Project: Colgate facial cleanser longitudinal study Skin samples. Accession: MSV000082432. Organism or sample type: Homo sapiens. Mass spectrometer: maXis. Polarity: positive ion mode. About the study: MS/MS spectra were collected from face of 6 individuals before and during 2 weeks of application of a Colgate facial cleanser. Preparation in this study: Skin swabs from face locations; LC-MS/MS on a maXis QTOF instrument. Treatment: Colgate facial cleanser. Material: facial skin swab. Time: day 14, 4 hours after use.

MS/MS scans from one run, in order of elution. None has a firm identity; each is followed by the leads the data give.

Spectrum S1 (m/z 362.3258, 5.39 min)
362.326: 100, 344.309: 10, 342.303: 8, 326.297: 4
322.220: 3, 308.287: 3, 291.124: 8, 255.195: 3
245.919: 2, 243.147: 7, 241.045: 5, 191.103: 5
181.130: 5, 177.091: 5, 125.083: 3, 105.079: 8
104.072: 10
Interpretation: Best ion formula, uncertain: C20H44NO4+. This scan alone may not settle the call.

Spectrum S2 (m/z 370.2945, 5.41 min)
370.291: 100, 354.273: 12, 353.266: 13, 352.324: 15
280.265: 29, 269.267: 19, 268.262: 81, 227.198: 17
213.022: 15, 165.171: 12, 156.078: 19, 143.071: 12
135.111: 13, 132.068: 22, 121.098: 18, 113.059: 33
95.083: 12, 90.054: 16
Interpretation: Formula candidates: C21H40NO4+ (score 0.87, explains 50%). Assuming C21H40NO4+: peaks explained: 353.266 C21H37O4+, 280.265 C18H34NO+, 268.262 C17H34NO+, 113.059 C6H9O2+, 90.054 C3H8NO2+. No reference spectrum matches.

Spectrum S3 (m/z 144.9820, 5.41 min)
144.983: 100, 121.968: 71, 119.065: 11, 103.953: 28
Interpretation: Best ion formula, uncertain: C5H2N2NaS+. This scan alone may not settle the call. Much of the strong signal is not assigned to this ion.

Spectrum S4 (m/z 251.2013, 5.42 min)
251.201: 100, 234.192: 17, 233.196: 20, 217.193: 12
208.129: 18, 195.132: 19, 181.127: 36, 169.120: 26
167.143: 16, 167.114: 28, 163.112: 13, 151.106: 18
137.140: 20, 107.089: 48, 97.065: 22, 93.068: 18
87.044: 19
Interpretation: The ion is C16H27O2+. This scan alone may not settle the call. Much of the strong signal is not assigned to this ion.

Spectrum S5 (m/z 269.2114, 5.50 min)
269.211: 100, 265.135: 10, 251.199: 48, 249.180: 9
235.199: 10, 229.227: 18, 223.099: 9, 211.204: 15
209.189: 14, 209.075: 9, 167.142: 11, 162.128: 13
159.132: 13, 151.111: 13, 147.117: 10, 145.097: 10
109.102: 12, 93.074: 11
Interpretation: Best ion formula, uncertain: C16H29O3+.

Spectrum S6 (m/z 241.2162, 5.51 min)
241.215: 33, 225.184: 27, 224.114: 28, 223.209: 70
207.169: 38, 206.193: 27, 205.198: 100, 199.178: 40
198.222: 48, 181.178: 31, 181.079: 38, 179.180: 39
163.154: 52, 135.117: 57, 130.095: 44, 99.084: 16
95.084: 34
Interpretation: Ion C15H29O2+, likely [M+H]+ of C15H28O2; structure open.

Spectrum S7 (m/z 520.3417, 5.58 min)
520.338: 50 = C26H51NO7P+ precursor, 480.332: 4, 304.272: 4, 287.141: 5 = C14H24O4P+
280.190: 7 = C16H26NO3+, 185.082: 8, 184.074: 100 = C5H15NO4P+, 143.110: 4
130.051: 4
Interpretation: Tentatively the lipid LPC 18:2 (C26H50NO7P, [M+H]+).

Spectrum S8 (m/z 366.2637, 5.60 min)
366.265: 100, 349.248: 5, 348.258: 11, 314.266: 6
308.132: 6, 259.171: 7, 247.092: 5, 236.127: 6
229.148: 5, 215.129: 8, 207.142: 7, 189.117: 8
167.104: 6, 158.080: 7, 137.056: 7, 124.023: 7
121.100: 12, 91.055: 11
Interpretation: Best ion formula, uncertain: C21H36NO4+.

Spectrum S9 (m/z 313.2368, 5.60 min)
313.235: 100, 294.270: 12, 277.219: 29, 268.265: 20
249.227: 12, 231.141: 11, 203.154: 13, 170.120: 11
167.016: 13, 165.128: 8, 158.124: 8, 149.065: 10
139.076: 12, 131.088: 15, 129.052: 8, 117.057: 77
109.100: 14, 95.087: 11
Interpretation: Best ion formula, uncertain: C18H33O4+.

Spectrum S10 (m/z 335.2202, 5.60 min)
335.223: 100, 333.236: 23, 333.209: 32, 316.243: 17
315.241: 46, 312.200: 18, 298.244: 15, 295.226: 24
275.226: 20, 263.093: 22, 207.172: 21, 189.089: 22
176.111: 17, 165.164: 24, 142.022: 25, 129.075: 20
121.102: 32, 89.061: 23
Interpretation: Best ion formula, uncertain: C20H31O4+. This scan alone may not settle the call. Much of the strong signal is not assigned to this ion.

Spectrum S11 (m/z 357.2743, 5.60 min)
357.275: 100 = C19H37N2O4+ precursor, 355.263: 9, 355.213: 23, 340.290: 10
340.247: 29 = C19H34NO4+, 323.269: 17, 323.218: 14, 312.285: 10
279.232: 10 = C18H31O2+, 256.275: 11, 241.213: 11, 211.216: 12 = C13H27N2+
175.140: 14, 147.076: 29 = C5H11N2O3+, 130.049: 68 = C5H8NO3+, 129.065: 74 = C5H9N2O2+
101.069: 23 = C4H9N2O+, 81.072: 11
Interpretation: [M+H]+ of C19H36N2O4; probably Gln-C14:0, CCCCCCCCCCCCCC(=O)NC(CCC(N)=O)C(=O)O or a near isomer. Class: Carboxylic acids and derivatives.
Chance of each structure for C19H36N2O4 [M+H]+: Gln-C14:0, CCCCCCCCCCCCCC(=O)NC(CCC(N)=O)C(=O)O: 0.43; 5-amino-5-oxo-4-(tetradecanoylamino)pentanoic acid, CCCCCCCCCCCCCC(=O)NC(CCC(=O)O)C(N)=O: 0.05; ethyl (2S)-5-amino-2-(dodecanoylamino)-5-oxopentanoate, CCCCCCCCCCCC(=O)NC(CCC(N)=O)C(=O)OCC: 0.03; something else: 0.49

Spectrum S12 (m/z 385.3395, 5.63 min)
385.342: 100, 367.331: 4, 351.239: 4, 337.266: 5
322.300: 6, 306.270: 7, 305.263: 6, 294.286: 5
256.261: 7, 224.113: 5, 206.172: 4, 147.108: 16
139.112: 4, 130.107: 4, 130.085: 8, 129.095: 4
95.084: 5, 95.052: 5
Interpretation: Best ion formula, uncertain: C22H45N2O3+. This scan alone may not settle the call.

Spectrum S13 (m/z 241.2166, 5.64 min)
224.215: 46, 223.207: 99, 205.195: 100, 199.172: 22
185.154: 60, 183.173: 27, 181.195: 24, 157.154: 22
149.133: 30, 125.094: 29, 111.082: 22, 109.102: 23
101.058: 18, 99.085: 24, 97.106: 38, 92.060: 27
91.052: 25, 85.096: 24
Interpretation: Best ion formula, uncertain: C15H29O2+. This scan alone may not settle the call.

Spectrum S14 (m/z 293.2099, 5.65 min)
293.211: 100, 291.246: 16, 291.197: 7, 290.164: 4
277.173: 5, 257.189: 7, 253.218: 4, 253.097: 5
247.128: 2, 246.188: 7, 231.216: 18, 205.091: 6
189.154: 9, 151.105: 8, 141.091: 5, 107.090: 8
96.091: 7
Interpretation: Best ion formula, uncertain: C18H29O3+. This scan alone may not settle the call.

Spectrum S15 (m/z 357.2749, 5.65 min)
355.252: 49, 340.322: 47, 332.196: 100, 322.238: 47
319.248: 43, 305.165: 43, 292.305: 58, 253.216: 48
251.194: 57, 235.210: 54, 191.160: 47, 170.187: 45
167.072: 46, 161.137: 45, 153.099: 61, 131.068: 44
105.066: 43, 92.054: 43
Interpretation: Best ion formula, uncertain: C19H37N2O4+. This scan alone may not settle the call. Much of the strong signal is not assigned to this ion.
